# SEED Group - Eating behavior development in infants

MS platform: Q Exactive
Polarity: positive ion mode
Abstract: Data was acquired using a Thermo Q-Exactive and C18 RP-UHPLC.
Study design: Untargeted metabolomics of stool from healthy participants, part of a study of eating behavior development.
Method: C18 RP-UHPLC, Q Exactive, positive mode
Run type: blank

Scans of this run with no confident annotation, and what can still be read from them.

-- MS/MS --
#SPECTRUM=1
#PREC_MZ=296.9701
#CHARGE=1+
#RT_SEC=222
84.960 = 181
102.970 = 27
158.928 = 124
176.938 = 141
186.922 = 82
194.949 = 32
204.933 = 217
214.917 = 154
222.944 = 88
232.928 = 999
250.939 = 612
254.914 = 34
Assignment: Reads as inorganic or metal-containing ion. (p = 0.80)

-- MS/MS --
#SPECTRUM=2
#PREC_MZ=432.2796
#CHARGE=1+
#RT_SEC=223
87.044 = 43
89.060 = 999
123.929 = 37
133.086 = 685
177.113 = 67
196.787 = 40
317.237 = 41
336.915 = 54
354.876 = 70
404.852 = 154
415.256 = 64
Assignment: Likely Nonaethylene glycol, OCCOCCOCCOCCOCCOCCOCCOCCOCCO (C18H38O10, [M+NH4]+). Class: Organooxygen compounds. (p = 0.86).
Chance of each structure for C18H38O10 [M+NH4]+: Nonaethylene glycol, OCCOCCOCCOCCOCCOCCOCCOCCOCCO, p=0.86; not listed, p=0.14

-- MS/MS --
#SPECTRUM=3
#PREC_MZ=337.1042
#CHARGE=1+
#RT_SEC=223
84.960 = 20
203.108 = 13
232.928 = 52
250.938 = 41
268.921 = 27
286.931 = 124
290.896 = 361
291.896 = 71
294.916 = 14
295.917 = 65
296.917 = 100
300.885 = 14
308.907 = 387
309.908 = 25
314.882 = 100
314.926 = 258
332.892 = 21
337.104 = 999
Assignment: Best ion formula, uncertain: C18H18NaO5+. Another ion of the same compound would help confirm this. Some main peaks are unassigned, so the spectrum may be mixed.

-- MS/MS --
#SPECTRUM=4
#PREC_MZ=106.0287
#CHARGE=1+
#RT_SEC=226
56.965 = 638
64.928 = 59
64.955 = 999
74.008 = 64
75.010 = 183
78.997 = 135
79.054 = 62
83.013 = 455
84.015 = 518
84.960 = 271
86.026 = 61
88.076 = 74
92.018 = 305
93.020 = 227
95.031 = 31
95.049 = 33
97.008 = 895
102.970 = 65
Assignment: Unassigned.

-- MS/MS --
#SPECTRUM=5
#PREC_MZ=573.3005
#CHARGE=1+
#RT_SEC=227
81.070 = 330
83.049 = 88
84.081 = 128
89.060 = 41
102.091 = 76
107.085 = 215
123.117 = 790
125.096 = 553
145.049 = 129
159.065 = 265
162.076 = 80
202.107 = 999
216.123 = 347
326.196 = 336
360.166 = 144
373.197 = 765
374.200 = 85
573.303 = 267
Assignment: Ranked ion formulas (unconfirmed): C27H45N2O11+ (97% of fragment height). Low-mass fragments fit 125.096 C8H13O+, 123.117 C9H15+, 107.085 C8H11+, 84.081 C5H10N+, 83.049 C5H7O+, 81.070 C6H9+.

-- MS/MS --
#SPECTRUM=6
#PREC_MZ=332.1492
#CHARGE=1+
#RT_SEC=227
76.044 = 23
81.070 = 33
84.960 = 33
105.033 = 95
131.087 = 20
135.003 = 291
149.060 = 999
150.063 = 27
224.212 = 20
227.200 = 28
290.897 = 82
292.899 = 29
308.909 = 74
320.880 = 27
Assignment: Likely Diethylene glycol dibenzoate, O=C(OCCOCCOC(=O)c1ccccc1)c1ccccc1 (C18H18O5, [M+NH4]+). This scan alone may not settle the call. (p = 0.74).
Chance of each structure for C18H18O5 [M+NH4]+: Diethylene glycol dibenzoate, O=C(OCCOCCOC(=O)c1ccccc1)c1ccccc1, p=0.74; not listed, p=0.26

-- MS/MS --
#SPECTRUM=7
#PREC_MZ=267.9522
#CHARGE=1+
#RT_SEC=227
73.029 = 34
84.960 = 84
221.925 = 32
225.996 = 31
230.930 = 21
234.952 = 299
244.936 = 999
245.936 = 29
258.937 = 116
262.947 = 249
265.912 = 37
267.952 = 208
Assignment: Reads as inorganic or metal-containing ion. (p = 0.80)

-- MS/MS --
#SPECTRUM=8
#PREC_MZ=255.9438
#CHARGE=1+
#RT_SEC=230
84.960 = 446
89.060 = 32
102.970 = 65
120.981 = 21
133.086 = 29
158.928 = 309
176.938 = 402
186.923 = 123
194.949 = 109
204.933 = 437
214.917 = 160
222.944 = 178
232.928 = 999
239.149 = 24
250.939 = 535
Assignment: Reads as inorganic or metal-containing ion. (p = 0.80)

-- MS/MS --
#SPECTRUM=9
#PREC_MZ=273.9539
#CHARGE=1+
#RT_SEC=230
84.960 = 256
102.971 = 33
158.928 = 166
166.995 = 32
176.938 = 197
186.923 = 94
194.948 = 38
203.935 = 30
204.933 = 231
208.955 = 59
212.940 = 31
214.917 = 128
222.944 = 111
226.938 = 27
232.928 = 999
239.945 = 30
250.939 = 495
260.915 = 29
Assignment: Reads as inorganic or metal-containing ion. (p = 0.80)

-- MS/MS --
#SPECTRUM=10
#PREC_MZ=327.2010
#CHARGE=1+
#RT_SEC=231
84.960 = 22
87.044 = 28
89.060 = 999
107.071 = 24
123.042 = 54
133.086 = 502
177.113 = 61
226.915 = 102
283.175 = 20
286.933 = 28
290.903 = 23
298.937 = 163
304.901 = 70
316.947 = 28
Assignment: Likely heptaethylene glycol, OCCOCCOCCOCCOCCOCCOCCO (C14H30O8, [M+H]+). This scan alone may not settle the call. (p = 0.81).
Chance of each structure for C14H30O8 [M+H]+: heptaethylene glycol, OCCOCCOCCOCCOCCOCCOCCO, p=0.81; not listed, p=0.19

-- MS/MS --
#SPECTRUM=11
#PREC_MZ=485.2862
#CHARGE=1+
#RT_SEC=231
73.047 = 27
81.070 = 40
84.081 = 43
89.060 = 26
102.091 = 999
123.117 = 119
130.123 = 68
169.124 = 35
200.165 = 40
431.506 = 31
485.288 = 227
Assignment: Best ion formula, uncertain: C27H42NaO6+. Another ion of the same compound would help confirm this. Some main peaks are unassigned, so the spectrum may be mixed.

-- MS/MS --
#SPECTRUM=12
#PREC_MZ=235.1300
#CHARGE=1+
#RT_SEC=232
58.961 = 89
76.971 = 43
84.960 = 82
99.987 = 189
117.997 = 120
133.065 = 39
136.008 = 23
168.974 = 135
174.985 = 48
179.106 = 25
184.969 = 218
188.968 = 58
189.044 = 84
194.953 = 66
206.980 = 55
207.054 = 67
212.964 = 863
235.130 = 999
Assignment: Best ion formula, uncertain: C12H20NaO3+. This scan alone may not settle the call.

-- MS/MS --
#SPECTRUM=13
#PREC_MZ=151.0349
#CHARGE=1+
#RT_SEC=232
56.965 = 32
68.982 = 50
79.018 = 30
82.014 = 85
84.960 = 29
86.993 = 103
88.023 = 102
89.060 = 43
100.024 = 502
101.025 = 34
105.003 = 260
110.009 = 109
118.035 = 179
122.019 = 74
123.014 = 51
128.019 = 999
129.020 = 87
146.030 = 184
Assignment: Probably not a sample metabolite as such: magnesium adduct ion, MgC5H7N2O2+. This scan alone may not settle the call. (p = 0.77)

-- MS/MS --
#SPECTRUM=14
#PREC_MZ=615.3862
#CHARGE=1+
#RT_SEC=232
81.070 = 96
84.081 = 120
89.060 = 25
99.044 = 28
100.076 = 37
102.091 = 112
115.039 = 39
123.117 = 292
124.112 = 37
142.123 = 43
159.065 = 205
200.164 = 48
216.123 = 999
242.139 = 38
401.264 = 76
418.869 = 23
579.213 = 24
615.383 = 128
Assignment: Ranked ion formulas (unconfirmed): C31H55N2O10+ (87% of fragment height). Low-mass fragments fit 123.117 C9H15+, 102.091 C5H12NO+, 84.081 C5H10N+, 81.070 C6H9+.

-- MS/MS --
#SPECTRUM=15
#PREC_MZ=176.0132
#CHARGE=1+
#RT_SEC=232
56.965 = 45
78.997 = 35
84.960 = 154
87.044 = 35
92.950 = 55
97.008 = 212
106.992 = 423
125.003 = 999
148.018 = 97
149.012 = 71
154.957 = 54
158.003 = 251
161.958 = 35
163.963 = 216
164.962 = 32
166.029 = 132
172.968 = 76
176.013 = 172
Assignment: Probably not a sample metabolite as such: calcium adduct ion, CaC6H6N3O+. (p = 0.83)
